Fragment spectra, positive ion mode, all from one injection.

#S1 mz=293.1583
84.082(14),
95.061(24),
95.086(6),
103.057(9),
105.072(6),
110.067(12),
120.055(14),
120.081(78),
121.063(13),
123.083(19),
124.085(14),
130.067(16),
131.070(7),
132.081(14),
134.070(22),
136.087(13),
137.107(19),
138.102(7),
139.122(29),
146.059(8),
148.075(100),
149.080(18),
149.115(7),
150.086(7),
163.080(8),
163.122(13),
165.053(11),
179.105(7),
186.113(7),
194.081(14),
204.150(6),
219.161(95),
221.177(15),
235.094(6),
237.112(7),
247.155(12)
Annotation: Losses from the precursor: CH2O2 to 247.155. By mass alone: 95.061 C5H7N2+, 84.082 C5H10N+. Formula: undetermined. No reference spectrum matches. Observed at 1.0 min.

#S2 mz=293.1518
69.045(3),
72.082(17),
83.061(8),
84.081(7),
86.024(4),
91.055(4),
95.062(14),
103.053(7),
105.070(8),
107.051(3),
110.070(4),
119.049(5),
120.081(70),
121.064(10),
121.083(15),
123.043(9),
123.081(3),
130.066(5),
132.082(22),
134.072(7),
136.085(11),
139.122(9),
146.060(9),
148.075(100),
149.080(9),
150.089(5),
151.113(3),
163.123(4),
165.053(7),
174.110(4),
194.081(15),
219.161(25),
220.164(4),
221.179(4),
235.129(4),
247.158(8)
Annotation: By mass alone: 130.066 C9H8N+, 95.062 C5H7N2+, 84.081 C5H10N+, 83.061 C4H7N2+, 72.082 C4H10N+. Formula: undetermined. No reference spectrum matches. Observed at 1.0 min.

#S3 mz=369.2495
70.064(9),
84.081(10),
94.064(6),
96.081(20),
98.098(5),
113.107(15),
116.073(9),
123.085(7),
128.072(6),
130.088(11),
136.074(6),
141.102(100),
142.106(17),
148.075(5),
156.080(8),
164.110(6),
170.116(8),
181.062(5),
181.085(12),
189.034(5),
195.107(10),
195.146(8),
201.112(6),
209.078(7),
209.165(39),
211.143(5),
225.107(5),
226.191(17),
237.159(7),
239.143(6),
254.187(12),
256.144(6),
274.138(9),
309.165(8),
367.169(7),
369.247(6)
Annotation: Peaks explained: 226.191 C12H24N3O+, 209.165 C12H21N2O+, 181.085 C10H13O3+, 141.102 C7H13N2O+, 113.107 C6H13N2+, 96.081 C6H10N+. Best ion formula, uncertain: C18H33N4O4+. Confidence 0.60. Observed at 1.5 min.

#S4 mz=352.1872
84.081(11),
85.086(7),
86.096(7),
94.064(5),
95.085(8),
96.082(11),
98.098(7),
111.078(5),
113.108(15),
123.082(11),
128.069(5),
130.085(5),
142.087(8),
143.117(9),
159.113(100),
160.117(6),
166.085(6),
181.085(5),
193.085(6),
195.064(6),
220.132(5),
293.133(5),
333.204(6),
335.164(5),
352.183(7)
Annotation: By mass alone: 113.108 C6H13N2+, 98.098 C6H12N+, 96.082 C6H10N+, 86.096 C5H12N+, 84.081 C5H10N+. Candidate ion formulas, none certain: C17H26N3O5+ 0.59. If right, neutral C17H25N3O5, [M+H]+. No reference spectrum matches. Observed at 2.5 min.

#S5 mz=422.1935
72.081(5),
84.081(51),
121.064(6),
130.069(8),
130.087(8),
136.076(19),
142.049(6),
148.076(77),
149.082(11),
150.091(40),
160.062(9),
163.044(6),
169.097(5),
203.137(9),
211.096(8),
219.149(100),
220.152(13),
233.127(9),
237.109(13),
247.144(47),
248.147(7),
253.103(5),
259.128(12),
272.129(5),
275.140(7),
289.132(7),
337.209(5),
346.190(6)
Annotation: By mass alone: 84.081 C5H10N+, 72.081 C4H10N+. Possible markers: 84.081 (lysine or pipecolate immonium). Candidate ion formulas, none certain: C20H28N3O7+ 0.16. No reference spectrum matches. Observed at 2.8 min.

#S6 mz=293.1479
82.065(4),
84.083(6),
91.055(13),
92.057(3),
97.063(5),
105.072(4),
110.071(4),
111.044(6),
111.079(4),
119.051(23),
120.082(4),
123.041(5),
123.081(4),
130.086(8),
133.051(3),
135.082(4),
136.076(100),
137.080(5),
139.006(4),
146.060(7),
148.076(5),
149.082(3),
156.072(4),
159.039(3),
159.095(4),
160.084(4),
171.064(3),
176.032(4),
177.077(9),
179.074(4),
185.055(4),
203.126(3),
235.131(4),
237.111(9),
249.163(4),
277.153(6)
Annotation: C15H21N2O4+; most likely C15H20N2O4 as [M+H]+. No structure assigned. This scan alone may not settle the call. Confidence 0.74. Observed at 2.9 min.

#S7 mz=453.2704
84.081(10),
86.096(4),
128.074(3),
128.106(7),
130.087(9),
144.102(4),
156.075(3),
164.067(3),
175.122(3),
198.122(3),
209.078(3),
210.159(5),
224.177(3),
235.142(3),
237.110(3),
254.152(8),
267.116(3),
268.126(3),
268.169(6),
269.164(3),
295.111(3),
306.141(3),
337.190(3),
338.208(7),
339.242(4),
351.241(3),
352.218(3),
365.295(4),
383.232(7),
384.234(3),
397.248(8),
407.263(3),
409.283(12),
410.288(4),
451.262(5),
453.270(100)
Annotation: Losses from the precursor: CO2 to 409.283, CH2O2 to 407.263. By mass alone: 86.096 C5H12N+, 84.081 C5H10N+. Possible markers: 86.096 (leucine or isoleucine immonium), 84.081 (lysine or pipecolate immonium). Candidate ion formulas, none certain: C22H37N4O6+ 0.14. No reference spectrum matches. Observed at 2.9 min.

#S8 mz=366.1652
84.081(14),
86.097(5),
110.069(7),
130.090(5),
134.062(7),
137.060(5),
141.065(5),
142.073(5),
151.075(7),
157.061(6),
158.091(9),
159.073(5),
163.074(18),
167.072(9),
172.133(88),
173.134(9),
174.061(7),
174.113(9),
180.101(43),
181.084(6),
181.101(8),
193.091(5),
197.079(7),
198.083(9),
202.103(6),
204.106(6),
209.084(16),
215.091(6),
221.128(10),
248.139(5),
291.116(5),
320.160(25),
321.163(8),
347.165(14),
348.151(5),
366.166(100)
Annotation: Losses from the precursor: CH2O2 to 320.160. Best ion formula, uncertain: C17H24N3O6+. The call may need more than this one scan. Confidence 0.52. Observed at 3.0 min.

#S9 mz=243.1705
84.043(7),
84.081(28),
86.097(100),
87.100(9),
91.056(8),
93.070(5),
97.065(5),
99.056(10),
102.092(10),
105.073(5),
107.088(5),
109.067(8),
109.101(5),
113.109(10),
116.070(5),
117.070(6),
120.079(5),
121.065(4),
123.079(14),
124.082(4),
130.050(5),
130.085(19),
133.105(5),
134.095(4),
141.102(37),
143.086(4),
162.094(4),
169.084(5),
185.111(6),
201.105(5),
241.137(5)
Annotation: Fragments: 141.102 C7H13N2O+, 86.097 C5H12N+. C12H23N2O3+; most likely C12H22N2O3 as [M+H]+. No structure assigned. Confidence 0.82. Observed at 3.1 min.

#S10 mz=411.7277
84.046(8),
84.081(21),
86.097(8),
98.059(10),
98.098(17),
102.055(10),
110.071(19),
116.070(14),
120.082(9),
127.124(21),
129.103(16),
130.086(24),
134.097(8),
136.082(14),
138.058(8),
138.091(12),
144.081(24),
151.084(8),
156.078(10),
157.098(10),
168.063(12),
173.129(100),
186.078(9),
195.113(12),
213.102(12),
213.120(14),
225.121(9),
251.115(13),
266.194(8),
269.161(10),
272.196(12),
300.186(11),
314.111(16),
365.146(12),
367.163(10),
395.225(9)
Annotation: By mass alone: 127.124 C7H15N2+, 116.070 C5H10NO2+, 102.055 C4H8NO2+, 98.098 C6H12N+, 84.081 C5H10N+. Possible markers: 84.081 (lysine or pipecolate immonium). Formula: undetermined. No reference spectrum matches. Observed at 3.1 min.

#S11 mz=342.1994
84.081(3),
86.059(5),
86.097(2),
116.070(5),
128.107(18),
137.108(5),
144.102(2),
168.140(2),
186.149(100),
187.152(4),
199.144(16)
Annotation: By mass alone: 137.108 C8H13N2+, 116.070 C5H10NO2+, 86.059 C4H8NO+. Formula: undetermined. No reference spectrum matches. Observed at 3.2 min.

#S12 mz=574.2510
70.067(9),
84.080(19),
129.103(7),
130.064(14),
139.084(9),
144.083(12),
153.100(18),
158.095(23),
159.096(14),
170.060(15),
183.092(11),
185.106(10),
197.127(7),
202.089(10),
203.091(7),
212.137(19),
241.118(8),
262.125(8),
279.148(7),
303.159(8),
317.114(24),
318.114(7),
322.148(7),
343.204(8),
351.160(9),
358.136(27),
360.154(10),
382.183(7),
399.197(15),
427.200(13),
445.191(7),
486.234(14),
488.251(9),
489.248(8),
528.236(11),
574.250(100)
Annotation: Losses from the precursor: C3H2O3 to 488.251. By mass alone: 84.080 C5H10N+, 70.067 C4H8N+. Possible markers: 84.080 (lysine or pipecolate immonium), 70.067 (proline immonium). Formula: undetermined. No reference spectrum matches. Observed at 3.2 min.

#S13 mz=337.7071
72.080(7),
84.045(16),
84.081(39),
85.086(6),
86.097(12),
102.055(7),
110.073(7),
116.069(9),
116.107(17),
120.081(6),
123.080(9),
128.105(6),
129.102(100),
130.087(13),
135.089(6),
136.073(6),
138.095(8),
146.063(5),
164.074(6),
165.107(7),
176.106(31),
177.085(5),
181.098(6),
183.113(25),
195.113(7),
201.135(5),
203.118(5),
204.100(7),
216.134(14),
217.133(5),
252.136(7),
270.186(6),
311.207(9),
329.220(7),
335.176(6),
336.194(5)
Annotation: By mass alone: 116.069 C5H10NO2+, 86.097 C5H12N+, 84.081 C5H10N+, 84.045 C4H6NO+, 72.080 C4H10N+. Possible markers: 84.081 (lysine or pipecolate immonium), 84.045 (glutamate or glutamine fragment). Formula: undetermined. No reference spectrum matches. Observed at 3.2 min.

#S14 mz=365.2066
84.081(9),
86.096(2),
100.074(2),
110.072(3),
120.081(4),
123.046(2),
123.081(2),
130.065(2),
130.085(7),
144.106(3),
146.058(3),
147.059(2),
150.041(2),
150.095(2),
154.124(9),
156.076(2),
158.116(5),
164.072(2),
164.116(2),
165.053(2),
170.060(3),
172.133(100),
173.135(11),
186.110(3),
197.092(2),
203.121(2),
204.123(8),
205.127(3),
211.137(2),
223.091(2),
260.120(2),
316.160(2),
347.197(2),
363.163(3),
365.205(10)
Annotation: By mass alone: 154.124 C9H16NO+, 84.081 C5H10N+. Formula: undetermined. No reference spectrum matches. Observed at 3.2 min.

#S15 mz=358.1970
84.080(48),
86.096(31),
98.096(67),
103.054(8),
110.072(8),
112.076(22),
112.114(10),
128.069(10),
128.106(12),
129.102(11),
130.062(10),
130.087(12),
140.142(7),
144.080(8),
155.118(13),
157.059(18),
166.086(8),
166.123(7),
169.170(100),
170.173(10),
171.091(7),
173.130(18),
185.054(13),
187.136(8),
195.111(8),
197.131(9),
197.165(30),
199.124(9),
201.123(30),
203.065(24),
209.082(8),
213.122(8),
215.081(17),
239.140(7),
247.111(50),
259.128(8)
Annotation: Losses from the precursor: C8H13NO5 to 155.118. C16H28N3O6+; most likely C16H27N3O6 as [M+H]+. No structure assigned. This scan alone may not settle the call. Confidence 0.73. Observed at 3.2 min.

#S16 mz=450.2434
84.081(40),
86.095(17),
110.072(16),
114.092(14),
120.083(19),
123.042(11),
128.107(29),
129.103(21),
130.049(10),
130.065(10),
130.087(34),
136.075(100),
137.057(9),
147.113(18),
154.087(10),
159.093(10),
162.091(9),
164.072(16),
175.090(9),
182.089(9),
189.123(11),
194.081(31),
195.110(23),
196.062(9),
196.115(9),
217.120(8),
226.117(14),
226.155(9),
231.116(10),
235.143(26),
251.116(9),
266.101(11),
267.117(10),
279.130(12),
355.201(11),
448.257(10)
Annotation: By mass alone: 86.095 C5H12N+, 84.081 C5H10N+. Possible markers: 86.095 (leucine or isoleucine immonium), 84.081 (lysine or pipecolate immonium). Formula: undetermined. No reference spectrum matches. Observed at 3.2 min.

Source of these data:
Source: Homo sapiens
Acquired on: maXis
Material: feces (swab extract)
Method: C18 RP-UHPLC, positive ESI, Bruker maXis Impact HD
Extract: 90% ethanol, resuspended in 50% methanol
Project: feeding study
